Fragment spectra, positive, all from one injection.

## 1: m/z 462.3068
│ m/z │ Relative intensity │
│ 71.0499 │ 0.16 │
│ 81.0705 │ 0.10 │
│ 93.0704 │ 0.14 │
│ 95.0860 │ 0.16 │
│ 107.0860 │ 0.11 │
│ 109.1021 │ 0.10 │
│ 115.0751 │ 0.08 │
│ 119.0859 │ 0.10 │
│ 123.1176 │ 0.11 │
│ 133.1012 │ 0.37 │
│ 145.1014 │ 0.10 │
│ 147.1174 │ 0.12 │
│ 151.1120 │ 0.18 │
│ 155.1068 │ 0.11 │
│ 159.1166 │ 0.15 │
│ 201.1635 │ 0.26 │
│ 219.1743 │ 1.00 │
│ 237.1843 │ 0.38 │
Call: C23H44NO8+; most likely C23H40O8 as [M+NH4]+. No structure assigned. (p = 0.74). RT = 333 s.
Annotated peaks: m/z 71.0499 C4H7O+; m/z 81.0705 C6H9+; m/z 93.0704 C7H9+; m/z 95.0860 C7H11+; m/z 107.0860 C8H11+; m/z 109.1021 C8H13+; m/z 115.0751 C6H11O2+; m/z 119.0859 C9H11+; m/z 123.1176 C9H15+; m/z 133.1012 C10H13+; m/z 145.1014 C11H13+; m/z 147.1174 C11H15+; m/z 151.1120 C10H15O+; m/z 155.1068 C9H15O2+; m/z 159.1166 C12H15+; m/z 201.1635 C15H21+; m/z 219.1743 C15H23O+; m/z 237.1843 C15H25O2+

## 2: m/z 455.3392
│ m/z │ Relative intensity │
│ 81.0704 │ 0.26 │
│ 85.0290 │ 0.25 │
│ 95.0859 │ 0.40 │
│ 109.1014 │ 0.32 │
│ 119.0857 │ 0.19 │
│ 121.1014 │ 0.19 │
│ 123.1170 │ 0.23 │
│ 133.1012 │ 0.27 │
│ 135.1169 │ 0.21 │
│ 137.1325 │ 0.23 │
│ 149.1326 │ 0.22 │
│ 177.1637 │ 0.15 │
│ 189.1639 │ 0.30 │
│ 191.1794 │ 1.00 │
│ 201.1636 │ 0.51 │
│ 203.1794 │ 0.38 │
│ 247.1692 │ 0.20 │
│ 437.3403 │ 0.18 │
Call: Small ions: 149.1326 C11H17+, 137.1325 C10H17+, 135.1169 C10H15+, 133.1012 C10H13+, 123.1170 C9H15+, 121.1014 C9H13+, 119.0857 C9H11+, 109.1014 C8H13+, 95.0859 C7H11+, 85.0290 C4H5O2+, 81.0704 C6H9+. No confident formula. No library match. RT = 334 s

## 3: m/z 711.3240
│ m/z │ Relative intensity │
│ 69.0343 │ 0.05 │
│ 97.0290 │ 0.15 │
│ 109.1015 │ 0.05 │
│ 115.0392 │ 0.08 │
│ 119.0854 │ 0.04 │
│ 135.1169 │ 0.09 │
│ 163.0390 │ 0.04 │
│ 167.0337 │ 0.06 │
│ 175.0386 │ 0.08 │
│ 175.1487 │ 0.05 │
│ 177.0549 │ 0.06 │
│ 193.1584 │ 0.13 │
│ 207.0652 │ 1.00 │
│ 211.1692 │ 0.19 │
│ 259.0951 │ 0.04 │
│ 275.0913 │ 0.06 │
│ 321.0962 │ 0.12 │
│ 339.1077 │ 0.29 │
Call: Best ion formula, uncertain: C35H51O15+. (p = 0.61). RT = 334 s.
Annotated peaks: m/z 69.0343 C4H5O+; m/z 97.0290 C5H5O2+; m/z 109.1015 C8H13+; m/z 115.0392 C5H7O3+; m/z 135.1169 C10H15+; m/z 163.0390 C9H7O3+; m/z 167.0337 C8H7O4+; m/z 175.0386 C10H7O3+; m/z 175.1487 C13H19+; m/z 177.0549 C10H9O3+; m/z 193.1584 C13H21O+; m/z 207.0652 C11H11O4+; m/z 211.1692 C13H23O2+; m/z 275.0913 C15H15O5+; m/z 321.0962 C16H17O7+; m/z 339.1077 C16H19O8+

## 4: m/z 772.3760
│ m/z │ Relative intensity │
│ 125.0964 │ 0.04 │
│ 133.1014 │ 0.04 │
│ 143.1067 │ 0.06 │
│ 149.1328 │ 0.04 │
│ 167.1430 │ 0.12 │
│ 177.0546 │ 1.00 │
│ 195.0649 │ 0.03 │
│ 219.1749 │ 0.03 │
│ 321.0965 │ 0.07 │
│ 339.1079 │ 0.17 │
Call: Best ion formula, uncertain: C37H58NO16+. (p = 0.64). RT = 336 s.
Annotated peaks: m/z 125.0964 C8H13O+; m/z 133.1014 C10H13+; m/z 143.1067 C8H15O2+; m/z 167.1430 C11H19O+; m/z 177.0546 C10H9O3+; m/z 321.0965 C16H17O7+; m/z 339.1079 C16H19O8+

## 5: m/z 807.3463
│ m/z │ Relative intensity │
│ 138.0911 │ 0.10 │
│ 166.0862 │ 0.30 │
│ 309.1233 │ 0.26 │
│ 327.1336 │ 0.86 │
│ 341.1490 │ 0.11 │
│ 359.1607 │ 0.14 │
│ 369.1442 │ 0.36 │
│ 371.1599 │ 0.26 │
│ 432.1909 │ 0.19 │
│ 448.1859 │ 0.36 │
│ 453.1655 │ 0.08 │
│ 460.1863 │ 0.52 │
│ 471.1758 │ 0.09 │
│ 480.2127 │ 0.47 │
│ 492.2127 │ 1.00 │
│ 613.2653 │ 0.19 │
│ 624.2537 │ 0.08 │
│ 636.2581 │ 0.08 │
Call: Tentatively C=CC1=C(C)C(Cc2[nH]c(C3c4[nH]c(Cc5[nH]c(C=O)c(C)c5CCOC5OC(CO)C(O)C(O)C5O)c(C)c4C(=O)C3C(=O)OC)c(CCC(=O)O)c2C)NC1=O or a related isomer (C41H50N4O13, [M+H]+). Likely class: Tetrapyrroles and derivatives. (p = 0.58). RT = 337 s.
Possible structures for C41H50N4O13 [M+H]+ (probability): C=CC1=C(C)C(Cc2[nH]c(C3c4[nH]c(Cc5[nH]c(C=O)c(C)c5CCOC5OC(CO)C(O)C(O)C5O)c(C)c4C(=O)C3C(=O)OC)c(CCC(=O)O)c2C)NC1=O: 0.58; something else: 0.42
Annotated peaks: m/z 138.0911 C8H12NO+; m/z 166.0862 C9H12NO2+; m/z 309.1233 C18H17N2O3+; m/z 327.1336 C18H19N2O4+; m/z 341.1490 C19H21N2O4+; m/z 359.1607 C19H23N2O5+; m/z 369.1442 C20H21N2O5+; m/z 371.1599 C20H23N2O5+; m/z 432.1909 C25H26N3O4+; m/z 448.1859 C25H26N3O5+; m/z 453.1655 C24H25N2O7+; m/z 460.1863 C26H26N3O5+; m/z 471.1758 C24H27N2O8+; m/z 480.2127 C26H30N3O6+; m/z 492.2127 C27H30N3O6+; m/z 624.2537 C32H38N3O10+; m/z 636.2581 C38H38NO8+

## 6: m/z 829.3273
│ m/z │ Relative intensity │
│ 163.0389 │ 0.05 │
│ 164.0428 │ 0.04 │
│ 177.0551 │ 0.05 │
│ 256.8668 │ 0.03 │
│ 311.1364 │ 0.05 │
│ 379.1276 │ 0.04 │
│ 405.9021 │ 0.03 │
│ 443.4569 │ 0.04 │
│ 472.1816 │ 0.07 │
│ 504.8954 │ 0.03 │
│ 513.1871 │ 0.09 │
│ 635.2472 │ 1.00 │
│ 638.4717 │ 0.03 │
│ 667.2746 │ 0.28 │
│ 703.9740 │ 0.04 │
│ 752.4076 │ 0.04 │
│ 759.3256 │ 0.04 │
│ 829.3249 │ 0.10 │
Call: Tentatively C=CC1=C(C)C(Cc2[nH]c(C3c4[nH]c(Cc5[nH]c(C=O)c(C)c5CCOC5OC(CO)C(O)C(O)C5O)c(C)c4C(=O)C3C(=O)OC)c(CCC(=O)O)c2C)NC1=O or a related isomer (C41H50N4O13, [M+Na]+). Likely class: Tetrapyrroles and derivatives. (p = 0.52). RT = 338 s.
Possible structures for C41H50N4O13 [M+Na]+ (probability): C=CC1=C(C)C(Cc2[nH]c(C3c4[nH]c(Cc5[nH]c(C=O)c(C)c5CCOC5OC(CO)C(O)C(O)C5O)c(C)c4C(=O)C3C(=O)OC)c(CCC(=O)O)c2C)NC1=O: 0.33; C=CC1=C(C)C(Cc2[nH]c(C3c4[nH]c(Cc5[nH]c(C=O)c(C)c5CCO)c(C)c4C(=O)C3C(=O)OC)c(CCC(=O)OC3OC(CO)C(O)C(O)C3O)c2C)NC1=O (in silico): 0.03; something else: 0.64
Annotated peaks: m/z 163.0389 C9H7O3+; m/z 177.0551 C10H9O3+; m/z 311.1364 C16H20N2NaO3+; m/z 472.1816 C21H30NO11+; m/z 829.3249 C41H50N4NaO13+ precursor

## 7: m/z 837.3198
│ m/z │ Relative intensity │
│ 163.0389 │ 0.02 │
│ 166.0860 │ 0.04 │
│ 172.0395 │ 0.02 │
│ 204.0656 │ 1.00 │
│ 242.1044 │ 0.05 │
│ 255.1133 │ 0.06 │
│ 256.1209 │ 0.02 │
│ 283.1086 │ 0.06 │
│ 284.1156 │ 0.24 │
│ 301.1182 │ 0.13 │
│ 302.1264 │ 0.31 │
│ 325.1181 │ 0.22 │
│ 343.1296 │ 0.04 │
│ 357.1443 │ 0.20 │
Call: Best ion formula, uncertain: C41H49N4O15+. (p = 0.74). RT = 341 s.
Annotated peaks: m/z 204.0656 C11H10NO3+; m/z 255.1133 C15H15N2O2+; m/z 283.1086 C16H15N2O3+; m/z 284.1156 C16H16N2O3+•; m/z 301.1182 C16H17N2O4+; m/z 302.1264 C16H18N2O4+•; m/z 325.1181 C18H17N2O4+; m/z 357.1443 C19H21N2O5+

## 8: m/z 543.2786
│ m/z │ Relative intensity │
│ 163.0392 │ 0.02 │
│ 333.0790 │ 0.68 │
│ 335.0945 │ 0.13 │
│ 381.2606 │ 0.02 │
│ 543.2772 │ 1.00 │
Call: Best ion formula, uncertain: C25H44NaO11+. (p = 0.84). RT = 344 s.
Annotated peaks: m/z 333.0790 C11H18NaO10+; m/z 335.0945 C11H20NaO10+; m/z 543.2772 C25H44NaO11+ precursor

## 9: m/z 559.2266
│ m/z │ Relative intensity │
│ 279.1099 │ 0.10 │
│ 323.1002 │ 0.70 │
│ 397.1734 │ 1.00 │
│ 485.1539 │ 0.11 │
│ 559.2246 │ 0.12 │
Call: Losses from the precursor: C6H10O5 to 397.1734. Formula candidates: C26H36N2NaO10+ (score 0.10, explains 87%); C21H40N2O13P+ (score 0.08, explains 90%). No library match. RT = 344 s

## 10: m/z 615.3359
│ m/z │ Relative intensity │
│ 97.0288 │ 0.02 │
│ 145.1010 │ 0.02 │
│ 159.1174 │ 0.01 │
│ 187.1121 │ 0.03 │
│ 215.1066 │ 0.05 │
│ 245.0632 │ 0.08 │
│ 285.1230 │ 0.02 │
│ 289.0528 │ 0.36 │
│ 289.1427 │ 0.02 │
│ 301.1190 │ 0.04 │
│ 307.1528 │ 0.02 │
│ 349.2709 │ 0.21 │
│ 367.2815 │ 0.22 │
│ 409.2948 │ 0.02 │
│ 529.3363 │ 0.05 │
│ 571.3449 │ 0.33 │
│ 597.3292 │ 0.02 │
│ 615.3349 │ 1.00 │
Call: C29H52NaO12+; most likely C29H52O12 as [M+Na]+. No structure assigned. (p = 0.90). RT = 349 s.
Annotated peaks: m/z 97.0288 C5H5O2+; m/z 145.1010 C11H13+; m/z 187.1121 C13H15O+; m/z 215.1066 C14H15O2+; m/z 245.0632 C8H14NaO7+; m/z 289.0528 C9H14NaO9+; m/z 289.1427 C17H21O4+; m/z 349.2709 C20H38NaO3+; m/z 367.2815 C20H40NaO4+; m/z 409.2948 C24H41O5+; m/z 571.3449 C28H52NaO10+; m/z 615.3349 C29H52NaO12+ precursor

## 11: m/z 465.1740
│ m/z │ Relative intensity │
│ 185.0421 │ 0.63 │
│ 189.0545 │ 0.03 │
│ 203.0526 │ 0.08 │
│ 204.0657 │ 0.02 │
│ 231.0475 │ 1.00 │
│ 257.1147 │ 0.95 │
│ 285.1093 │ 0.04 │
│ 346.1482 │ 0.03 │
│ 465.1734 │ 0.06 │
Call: Best ion formula, uncertain: C21H30NaO10+. (p = 0.71). RT = 350 s.
Annotated peaks: m/z 185.0421 C6H10NaO5+; m/z 203.0526 C6H12NaO6+; m/z 231.0475 C7H12NaO7+; m/z 257.1147 C14H18NaO3+; m/z 465.1734 C21H30NaO10+ precursor

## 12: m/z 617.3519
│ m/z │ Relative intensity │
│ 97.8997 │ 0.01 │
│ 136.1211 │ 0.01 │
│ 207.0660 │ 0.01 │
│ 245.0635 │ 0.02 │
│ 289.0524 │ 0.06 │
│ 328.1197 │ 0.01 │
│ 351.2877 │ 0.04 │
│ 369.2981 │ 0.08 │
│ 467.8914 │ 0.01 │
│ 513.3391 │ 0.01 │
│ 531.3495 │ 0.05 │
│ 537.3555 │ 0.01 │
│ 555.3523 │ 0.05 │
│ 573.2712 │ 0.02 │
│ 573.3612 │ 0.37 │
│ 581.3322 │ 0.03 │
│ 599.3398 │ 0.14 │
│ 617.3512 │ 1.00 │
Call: C29H54NaO12+; most likely C29H54O12 as [M+Na]+. No structure assigned. (p = 0.74). RT = 350 s.
Annotated peaks: m/z 245.0635 C8H14NaO7+; m/z 289.0524 C9H14NaO9+; m/z 351.2877 C20H40NaO3+; m/z 369.2981 C20H42NaO4+; m/z 531.3495 C26H52NaO9+; m/z 555.3523 C28H52NaO9+; m/z 573.3612 C28H54NaO10+; m/z 599.3398 C29H52NaO11+; m/z 617.3512 C29H54NaO12+ precursor

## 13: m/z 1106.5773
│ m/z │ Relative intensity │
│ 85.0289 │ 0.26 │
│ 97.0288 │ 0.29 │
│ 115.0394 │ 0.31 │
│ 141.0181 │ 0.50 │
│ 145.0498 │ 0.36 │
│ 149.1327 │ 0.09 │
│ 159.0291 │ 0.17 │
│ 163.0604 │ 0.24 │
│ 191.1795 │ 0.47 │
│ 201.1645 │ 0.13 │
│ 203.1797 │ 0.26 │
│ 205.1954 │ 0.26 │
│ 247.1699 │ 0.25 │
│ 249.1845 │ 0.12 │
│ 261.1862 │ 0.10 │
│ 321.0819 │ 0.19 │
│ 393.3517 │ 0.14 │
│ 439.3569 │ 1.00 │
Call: C53H88NO23+; most likely C53H84O23 as [M+NH4]+. No structure assigned. (p = 0.94). RT = 352 s.
Possible structures for C53H84O23 [M+NH4]+ (probability): CC1(C)CCC2(C(=O)OC3OC(CO)C(O)C(O)C3O)CCC3(C)C(=CCC4C5(C)CCC(OC6OC(C(=O)O)C(O)C(OC7OC(CO)C(O)C(O)C7O)C6OC6OC(CO)C(O)C6O)C(C)(C)C5CCC43C)C2C1: 0.07; Kalopanax-Saponin F, CC1(C)CCC2(C(=O)OC3OC(CO)C(O)C(O)C3O)CCC3(C)C(=CCC4C5(C)CCC(OC6OC(C(=O)O)C(O)C(OC7OC(CO)C(O)C(O)C7O)C6OC6OCC(O)C(O)C6O)C(C)(C)C5CCC43C)C2C1: 0.05; Tarasaponin IV, CC1(C)CCC2(C(=O)OC3OC(CO)C(O)C(O)C3O)CCC3(C)C(=CCC4C5(C)CCC(OC6OC(C(=O)O)C(OC7OC(CO)C(O)C7O)C(O)C6OC6OC(CO)C(O)C(O)C6O)C(C)(C)C5CCC43C)C2C1: 0.04; something else: 0.84
Annotated peaks: m/z 85.0289 C4H5O2+; m/z 97.0288 C5H5O2+; m/z 115.0394 C5H7O3+; m/z 141.0181 C6H5O4+; m/z 145.0498 C6H9O4+; m/z 149.1327 C11H17+; m/z 159.0291 C6H7O5+; m/z 163.0604 C6H11O5+; m/z 191.1795 C14H23+; m/z 201.1645 C15H21+; m/z 203.1797 C15H23+; m/z 205.1954 C15H25+; m/z 247.1699 C16H23O2+; m/z 249.1845 C16H25O2+; m/z 321.0819 C12H17O10+; m/z 393.3517 C29H45+; m/z 439.3569 C30H47O2+

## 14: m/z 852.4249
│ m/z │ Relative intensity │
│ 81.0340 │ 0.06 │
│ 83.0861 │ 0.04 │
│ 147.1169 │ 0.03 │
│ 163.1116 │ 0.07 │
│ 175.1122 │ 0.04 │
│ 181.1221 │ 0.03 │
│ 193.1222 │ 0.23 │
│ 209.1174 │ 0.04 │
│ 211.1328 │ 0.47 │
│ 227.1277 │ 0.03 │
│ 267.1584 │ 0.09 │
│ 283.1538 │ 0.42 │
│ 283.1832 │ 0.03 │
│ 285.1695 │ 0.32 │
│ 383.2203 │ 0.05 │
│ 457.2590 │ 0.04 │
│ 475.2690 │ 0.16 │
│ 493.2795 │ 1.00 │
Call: C39H66NO19+; most likely C39H62O19 as [M+NH4]+. No structure assigned. (p = 0.70). RT = 352 s.
Annotated peaks: m/z 81.0340 C5H5O+; m/z 163.1116 C11H15O+; m/z 193.1222 C12H17O2+; m/z 211.1328 C12H19O3+; m/z 267.1584 C15H23O4+; m/z 283.1538 C15H23O5+; m/z 285.1695 C15H25O5+; m/z 475.2690 C27H39O7+; m/z 493.2795 C27H41O8+

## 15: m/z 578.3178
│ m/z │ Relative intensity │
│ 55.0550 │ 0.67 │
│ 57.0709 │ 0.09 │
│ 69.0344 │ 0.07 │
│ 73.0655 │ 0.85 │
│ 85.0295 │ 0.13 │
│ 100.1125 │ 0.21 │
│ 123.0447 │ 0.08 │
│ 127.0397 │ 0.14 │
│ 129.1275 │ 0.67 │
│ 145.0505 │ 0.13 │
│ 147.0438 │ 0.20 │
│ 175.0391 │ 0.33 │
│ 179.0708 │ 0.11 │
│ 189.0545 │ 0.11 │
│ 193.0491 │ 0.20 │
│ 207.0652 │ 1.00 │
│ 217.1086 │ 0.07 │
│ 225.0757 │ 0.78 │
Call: Best ion formula, uncertain: C27H48NO12+. A better scan would help confirm this. (p = 0.80). RT = 353 s.
Annotated peaks: m/z 55.0550 C4H7+; m/z 57.0709 C4H9+; m/z 69.0344 C4H5O+; m/z 73.0655 C4H9O+; m/z 123.0447 C7H7O2+; m/z 127.0397 C6H7O3+; m/z 129.1275 C8H17O+; m/z 145.0505 C6H9O4+; m/z 147.0438 C9H7O2+; m/z 175.0391 C10H7O3+; m/z 179.0708 C10H11O3+; m/z 189.0545 C11H9O3+; m/z 193.0491 C10H9O4+; m/z 207.0652 C11H11O4+; m/z 225.0757 C11H13O5+

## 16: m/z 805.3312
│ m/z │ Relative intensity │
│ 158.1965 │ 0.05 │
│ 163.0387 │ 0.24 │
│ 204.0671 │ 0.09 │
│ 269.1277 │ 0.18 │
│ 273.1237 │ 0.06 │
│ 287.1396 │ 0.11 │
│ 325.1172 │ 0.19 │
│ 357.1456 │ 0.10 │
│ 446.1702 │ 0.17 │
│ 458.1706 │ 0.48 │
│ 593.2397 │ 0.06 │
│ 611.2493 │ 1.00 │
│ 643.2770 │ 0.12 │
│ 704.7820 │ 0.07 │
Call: Likely Ep-PxB-5, C=CC1=C(C)C(=Cc2[nH]c(C3c4[nH]c(Cc5[nH]c(C=O)c(C)c5CCOC5OC(CO)C(O)C(O)C5O)c(C)c4C(=O)C3C(=O)OC)c(CCC(=O)O)c2C)NC1=O or a close isomer (C41H48N4O13, [M+H]+). Likely class: Tetrapyrroles and derivatives. (p = 0.77). RT = 354 s.
Possible structures for C41H48N4O13 [M+H]+ (probability): Ep-PxB-5, C=CC1=C(C)C(=Cc2[nH]c(C3c4[nH]c(Cc5[nH]c(C=O)c(C)c5CCOC5OC(CO)C(O)C(O)C5O)c(C)c4C(=O)C3C(=O)OC)c(CCC(=O)O)c2C)NC1=O: 0.77; something else: 0.23
Annotated peaks: m/z 163.0387 C9H7O3+; m/z 269.1277 C16H17N2O2+; m/z 273.1237 C15H17N2O3+; m/z 287.1396 C16H19N2O3+; m/z 325.1172 C18H17N2O4+; m/z 357.1456 C19H21N2O5+; m/z 446.1702 C25H24N3O5+; m/z 458.1706 C26H24N3O5+; m/z 643.2770 C35H39N4O8+

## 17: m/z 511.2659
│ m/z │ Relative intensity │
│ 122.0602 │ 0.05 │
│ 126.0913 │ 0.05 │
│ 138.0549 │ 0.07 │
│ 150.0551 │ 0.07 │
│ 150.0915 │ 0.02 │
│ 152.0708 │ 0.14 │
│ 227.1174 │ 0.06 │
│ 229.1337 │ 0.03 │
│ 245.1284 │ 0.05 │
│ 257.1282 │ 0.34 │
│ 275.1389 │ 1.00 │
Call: Formula candidates: C25H39N2O9+ (score 0.73, explains 94%); C26H43N2O4S2+ (score 0.10, explains 94%). Assuming C25H39N2O9+: main product ions: 275.1389 C15H19N2O3+, 257.1282 C15H17N2O2+, 245.1284 C14H17N2O2+, 227.1174 C14H15N2O+, 152.0708 C8H10NO2+, 150.0551 C8H8NO2+, 138.0549 C7H8NO2+, 126.0913 C7H12NO+, 122.0602 C7H8NO+. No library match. RT = 355 s

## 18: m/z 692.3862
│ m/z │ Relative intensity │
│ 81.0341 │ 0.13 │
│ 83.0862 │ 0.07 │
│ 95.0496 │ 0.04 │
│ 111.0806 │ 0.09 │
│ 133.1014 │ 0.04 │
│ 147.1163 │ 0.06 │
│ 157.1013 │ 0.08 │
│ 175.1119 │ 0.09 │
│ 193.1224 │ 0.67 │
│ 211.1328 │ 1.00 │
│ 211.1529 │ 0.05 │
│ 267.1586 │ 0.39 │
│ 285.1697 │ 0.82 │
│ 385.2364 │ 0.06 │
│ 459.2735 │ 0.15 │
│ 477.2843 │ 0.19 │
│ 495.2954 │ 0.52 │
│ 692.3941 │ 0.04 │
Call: Probably MGDG 24:4;O4, C33H54O14, as [M+NH4]+. (p = 0.80). RT = 356 s.
Annotated peaks: m/z 81.0341 C5H5O+; m/z 83.0862 C6H11+; m/z 95.0496 C6H7O+; m/z 111.0806 C7H11O+; m/z 147.1163 C11H15+; m/z 157.1013 C12H13+; m/z 175.1119 C12H15O+; m/z 193.1224 C12H17O2+; m/z 211.1328 C12H19O3+; m/z 267.1586 C15H23O4+; m/z 285.1697 C15H25O5+; m/z 495.2954 C27H43O8+

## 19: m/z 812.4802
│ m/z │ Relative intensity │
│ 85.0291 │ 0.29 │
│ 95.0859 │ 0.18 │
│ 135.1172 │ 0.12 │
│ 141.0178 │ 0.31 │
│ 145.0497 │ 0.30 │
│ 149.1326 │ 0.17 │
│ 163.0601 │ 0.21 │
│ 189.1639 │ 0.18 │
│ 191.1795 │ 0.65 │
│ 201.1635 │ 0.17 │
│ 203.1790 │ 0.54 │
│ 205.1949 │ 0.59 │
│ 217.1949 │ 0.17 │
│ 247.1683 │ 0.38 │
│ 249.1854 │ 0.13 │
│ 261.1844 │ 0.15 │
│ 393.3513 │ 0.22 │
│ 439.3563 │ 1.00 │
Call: Tentatively CC1(C)CCC2(C(=O)O)CCC3(C)C(=CCC4C5(C)CCC(OC6OC(CO)C(O)C(O)C6OC6OC(C(=O)O)C(O)C(O)C6O)C(C)(C)C5CCC43C)C2C1 or a related isomer (C42H66O14, [M+NH4]+). Likely class: Prenol lipids. (p = 0.52). RT = 357 s.
Possible structures for C42H66O14 [M+NH4]+ (probability): Calendulaglycoside E, CC1(C)CCC2(C(=O)O)CCC3(C)C(=CCC4C5(C)CCC(OC6OC(C(=O)O)C(OC7OC(CO)C(O)C(O)C7O)C(O)C6O)C(C)(C)C5CCC43C)C2C1: 0.07; CC1(C)CCC2(C(=O)O)CCC3(C)C(=CCC4C5(C)CCC(OC6OC(CO)C(O)C(O)C6OC6OC(C(=O)O)C(O)C(O)C6O)C(C)(C)C5CCC43C)C2C1: 0.04; something else: 0.89
Annotated peaks: m/z 85.0291 C4H5O2+; m/z 95.0859 C7H11+; m/z 135.1172 C10H15+; m/z 141.0178 C6H5O4+; m/z 145.0497 C6H9O4+; m/z 149.1326 C11H17+; m/z 163.0601 C6H11O5+; m/z 189.1639 C14H21+; m/z 191.1795 C14H23+; m/z 201.1635 C15H21+; m/z 203.1790 C15H23+; m/z 205.1949 C15H25+; m/z 217.1949 C16H25+; m/z 249.1854 C16H25O2+; m/z 261.1844 C17H25O2+; m/z 393.3513 C29H45+; m/z 439.3563 C30H47O2+

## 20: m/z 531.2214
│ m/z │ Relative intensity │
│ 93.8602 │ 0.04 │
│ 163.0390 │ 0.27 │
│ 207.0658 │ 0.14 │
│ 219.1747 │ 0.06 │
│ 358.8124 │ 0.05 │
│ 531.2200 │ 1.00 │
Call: Formula candidates: C21H40O13P+ (score 0.10, explains 73%). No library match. RT = 360 s

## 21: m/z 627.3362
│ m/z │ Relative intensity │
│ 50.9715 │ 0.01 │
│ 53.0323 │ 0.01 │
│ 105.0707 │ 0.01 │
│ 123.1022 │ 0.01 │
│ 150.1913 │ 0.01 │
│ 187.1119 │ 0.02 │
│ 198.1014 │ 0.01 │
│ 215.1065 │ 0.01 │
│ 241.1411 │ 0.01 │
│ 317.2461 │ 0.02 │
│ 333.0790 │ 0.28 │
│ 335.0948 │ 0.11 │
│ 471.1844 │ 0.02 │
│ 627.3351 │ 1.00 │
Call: Best ion formula, uncertain: C30H52NaO12+. (p = 0.54). RT = 362 s.
Annotated peaks: m/z 187.1119 C13H15O+; m/z 215.1065 C14H15O2+; m/z 241.1411 C11H22NaO4+; m/z 317.2461 C19H34NaO2+; m/z 333.0790 C11H18NaO10+; m/z 335.0948 C11H20NaO10+; m/z 471.1844 C20H32NaO11+; m/z 627.3351 C30H52NaO12+ precursor

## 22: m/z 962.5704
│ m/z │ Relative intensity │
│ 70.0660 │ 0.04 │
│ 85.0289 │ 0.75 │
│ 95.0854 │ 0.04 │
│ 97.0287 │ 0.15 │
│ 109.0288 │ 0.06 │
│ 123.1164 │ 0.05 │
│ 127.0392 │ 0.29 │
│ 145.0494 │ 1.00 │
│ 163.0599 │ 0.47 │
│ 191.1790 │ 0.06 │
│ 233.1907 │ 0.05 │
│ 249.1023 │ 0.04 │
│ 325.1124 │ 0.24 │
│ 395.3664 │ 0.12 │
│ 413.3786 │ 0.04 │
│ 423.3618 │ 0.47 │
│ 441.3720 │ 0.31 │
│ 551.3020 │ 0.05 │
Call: C48H84NO18+; most likely C48H80O18 as [M+NH4]+. No structure assigned. (p = 0.89). RT = 362 s.
Annotated peaks: m/z 85.0289 C4H5O2+; m/z 97.0287 C5H5O2+; m/z 109.0288 C6H5O2+; m/z 123.1164 C9H15+; m/z 127.0392 C6H7O3+; m/z 145.0494 C6H9O4+; m/z 163.0599 C6H11O5+; m/z 191.1790 C14H23+; m/z 233.1907 C16H25O+; m/z 325.1124 C12H21O10+; m/z 395.3664 C29H47+; m/z 423.3618 C30H47O+; m/z 441.3720 C30H49O2+

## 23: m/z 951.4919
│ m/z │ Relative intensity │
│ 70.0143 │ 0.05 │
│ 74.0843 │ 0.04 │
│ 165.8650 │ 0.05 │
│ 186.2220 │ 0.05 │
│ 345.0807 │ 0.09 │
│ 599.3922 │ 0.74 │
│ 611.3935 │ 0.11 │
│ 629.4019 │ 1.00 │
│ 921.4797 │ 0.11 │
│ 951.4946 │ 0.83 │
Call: Best ion formula, uncertain: C47H76NaO18+. (p = 0.89). RT = 367 s.
Annotated peaks: m/z 345.0807 C14H17O10+; m/z 599.3922 C34H56NaO7+; m/z 629.4019 C35H58NaO8+; m/z 921.4797 C46H74NaO17+; m/z 951.4946 C47H76NaO18+ precursor

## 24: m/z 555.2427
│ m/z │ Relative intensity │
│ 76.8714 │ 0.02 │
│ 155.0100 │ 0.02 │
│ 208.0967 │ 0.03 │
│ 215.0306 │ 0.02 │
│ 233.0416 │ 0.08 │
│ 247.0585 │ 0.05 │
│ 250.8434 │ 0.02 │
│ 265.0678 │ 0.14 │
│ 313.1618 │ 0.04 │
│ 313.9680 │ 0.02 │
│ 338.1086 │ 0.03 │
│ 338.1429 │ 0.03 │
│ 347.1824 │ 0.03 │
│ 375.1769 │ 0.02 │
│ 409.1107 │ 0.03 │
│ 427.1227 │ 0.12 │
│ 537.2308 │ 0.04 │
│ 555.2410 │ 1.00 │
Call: C25H40NaO12+; most likely C25H40O12 as [M+Na]+. No structure assigned. Likely class: Prenol lipids. This ion alone may not settle the call. (p = 0.89). RT = 368 s.
Annotated peaks: m/z 215.0306 C10H8NaO4+; m/z 233.0416 C10H10NaO5+; m/z 247.0585 C11H12NaO5+; m/z 265.0678 C11H14NaO6+; m/z 313.1618 C14H26NaO6+; m/z 347.1824 C18H28NaO5+; m/z 375.1769 C19H28NaO6+; m/z 409.1107 C17H22NaO10+; m/z 537.2308 C25H38NaO11+; m/z 555.2410 C25H40NaO12+ precursor

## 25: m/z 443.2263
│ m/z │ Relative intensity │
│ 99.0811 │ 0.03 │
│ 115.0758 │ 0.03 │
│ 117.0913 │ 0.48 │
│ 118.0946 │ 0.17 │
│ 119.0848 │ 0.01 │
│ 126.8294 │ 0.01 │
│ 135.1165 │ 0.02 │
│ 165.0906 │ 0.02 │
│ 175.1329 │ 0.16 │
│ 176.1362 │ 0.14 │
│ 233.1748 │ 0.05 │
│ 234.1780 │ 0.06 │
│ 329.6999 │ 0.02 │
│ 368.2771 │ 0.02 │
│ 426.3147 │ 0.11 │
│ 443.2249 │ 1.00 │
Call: Small ions: 117.0913 C6H13O2+, 115.0758 C6H11O2+. No confident formula. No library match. RT = 371 s

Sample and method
Organism or sample type: Gardenia jasminoides
MS platform: Orbitrap Fusion
Setting: botanical garden, adult live plants
Material: leaf
Project: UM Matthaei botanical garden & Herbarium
